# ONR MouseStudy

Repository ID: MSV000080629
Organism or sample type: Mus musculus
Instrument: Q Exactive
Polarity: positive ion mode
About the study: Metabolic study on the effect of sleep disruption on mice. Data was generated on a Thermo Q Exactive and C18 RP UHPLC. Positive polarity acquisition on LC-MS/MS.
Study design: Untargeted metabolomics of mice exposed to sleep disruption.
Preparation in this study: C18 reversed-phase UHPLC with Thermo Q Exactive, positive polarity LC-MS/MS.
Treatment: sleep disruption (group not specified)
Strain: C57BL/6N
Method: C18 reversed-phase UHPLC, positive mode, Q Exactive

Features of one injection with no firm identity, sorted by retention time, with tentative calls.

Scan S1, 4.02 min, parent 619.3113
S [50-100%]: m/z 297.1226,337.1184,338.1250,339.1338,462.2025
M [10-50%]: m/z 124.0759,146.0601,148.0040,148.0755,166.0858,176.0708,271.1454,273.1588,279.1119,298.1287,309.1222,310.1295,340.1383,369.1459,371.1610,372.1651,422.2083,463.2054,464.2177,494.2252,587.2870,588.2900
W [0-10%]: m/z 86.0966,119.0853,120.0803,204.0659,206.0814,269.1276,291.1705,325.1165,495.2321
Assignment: Losses from the precursor: CH4O to 587.2870. Small ions: 124.0759 C7H10NO+, 120.0803 C8H10N+, 119.0853 C9H11+, 86.0966 C5H12N+. No confident formula. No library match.

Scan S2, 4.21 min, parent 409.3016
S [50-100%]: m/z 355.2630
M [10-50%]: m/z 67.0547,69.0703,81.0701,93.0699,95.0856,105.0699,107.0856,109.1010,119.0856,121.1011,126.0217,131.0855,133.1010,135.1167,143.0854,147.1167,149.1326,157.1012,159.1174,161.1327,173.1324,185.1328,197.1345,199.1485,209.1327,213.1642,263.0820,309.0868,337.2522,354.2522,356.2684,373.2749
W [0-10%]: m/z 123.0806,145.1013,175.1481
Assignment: Small ions: 173.1324 C13H17+, 161.1327 C12H17+, 159.1174 C12H15+, 157.1012 C12H13+, 149.1326 C11H17+, 147.1167 C11H15+, 145.1013 C11H13+, 143.0854 C11H11+, 135.1167 C10H15+, 133.1010 C10H13+, 131.0855 C10H11+, 123.0806 C8H11O+, 121.1011 C9H13+, 119.0856 C9H11+, 109.1010 C8H13+, 107.0856 C8H11+, 105.0699 C8H9+, 95.0856 C7H11+, 93.0699 C7H9+, 81.0701 C6H9+, 69.0703 C5H9+, 67.0547 C5H7+. No confident formula. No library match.

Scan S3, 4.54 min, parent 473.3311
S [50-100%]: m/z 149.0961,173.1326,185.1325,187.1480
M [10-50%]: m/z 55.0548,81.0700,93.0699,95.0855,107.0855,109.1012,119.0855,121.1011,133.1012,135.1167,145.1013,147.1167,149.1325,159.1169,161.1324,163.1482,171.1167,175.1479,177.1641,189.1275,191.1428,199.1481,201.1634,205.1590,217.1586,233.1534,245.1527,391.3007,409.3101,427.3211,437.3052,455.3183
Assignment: Small ions: 173.1326 C13H17+, 171.1167 C13H15+, 163.1482 C12H19+, 161.1324 C12H17+, 159.1169 C12H15+, 149.1325 C11H17+, 147.1167 C11H15+, 145.1013 C11H13+, 135.1167 C10H15+, 133.1012 C10H13+, 121.1011 C9H13+, 119.0855 C9H11+, 109.1012 C8H13+, 107.0855 C8H11+, 95.0855 C7H11+, 93.0699 C7H9+, 81.0700 C6H9+, 55.0548 C4H7+. No confident formula. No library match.

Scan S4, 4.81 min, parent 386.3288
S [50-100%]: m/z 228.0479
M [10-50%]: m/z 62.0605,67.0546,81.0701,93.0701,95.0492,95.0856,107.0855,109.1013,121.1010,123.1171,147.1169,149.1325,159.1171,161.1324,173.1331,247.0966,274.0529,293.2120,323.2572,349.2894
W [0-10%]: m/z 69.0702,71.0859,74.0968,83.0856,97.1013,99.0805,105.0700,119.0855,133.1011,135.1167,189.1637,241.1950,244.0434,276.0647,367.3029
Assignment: Small ions: 173.1331 C13H17+, 161.1324 C12H17+, 159.1171 C12H15+, 149.1325 C11H17+, 147.1169 C11H15+, 135.1167 C10H15+, 133.1011 C10H13+, 123.1171 C9H15+, 121.1010 C9H13+, 119.0855 C9H11+, 109.1013 C8H13+, 107.0855 C8H11+, 105.0700 C8H9+, 99.0805 C6H11O+, 97.1013 C7H13+, 95.0856 C7H11+, 95.0492 C6H7O+, 93.0701 C7H9+, 83.0856 C6H11+, 81.0701 C6H9+, 74.0968 C4H12N+, 71.0859 C5H11+, 69.0702 C5H9+, 67.0546 C5H7+, 62.0605 C2H8NO+. No confident formula. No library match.

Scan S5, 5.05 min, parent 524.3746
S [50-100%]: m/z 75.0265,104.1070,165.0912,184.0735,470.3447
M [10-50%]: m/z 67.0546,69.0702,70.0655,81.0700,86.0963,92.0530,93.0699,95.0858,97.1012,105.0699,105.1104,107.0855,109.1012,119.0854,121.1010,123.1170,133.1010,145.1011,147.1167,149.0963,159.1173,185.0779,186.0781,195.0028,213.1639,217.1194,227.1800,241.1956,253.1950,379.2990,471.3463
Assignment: Losses from the precursor: 3 H2O to 470.3447. Small ions: 159.1173 C12H15+, 149.0963 C10H13O+, 147.1167 C11H15+, 145.1011 C11H13+, 133.1010 C10H13+, 123.1170 C9H15+, 121.1010 C9H13+, 119.0854 C9H11+, 109.1012 C8H13+, 107.0855 C8H11+, 105.0699 C8H9+, 104.1070 C5H14NO+, 97.1012 C7H13+, 95.0858 C7H11+, 93.0699 C7H9+, 86.0963 C5H12N+, 81.0700 C6H9+, 70.0655 C4H8N+, 69.0702 C5H9+, 67.0546 C5H7+. Possible markers: 104.1070 (choline), 70.0655 (proline immonium). Tentative formulas, best first: C30H54NO4S+, score 0.08. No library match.
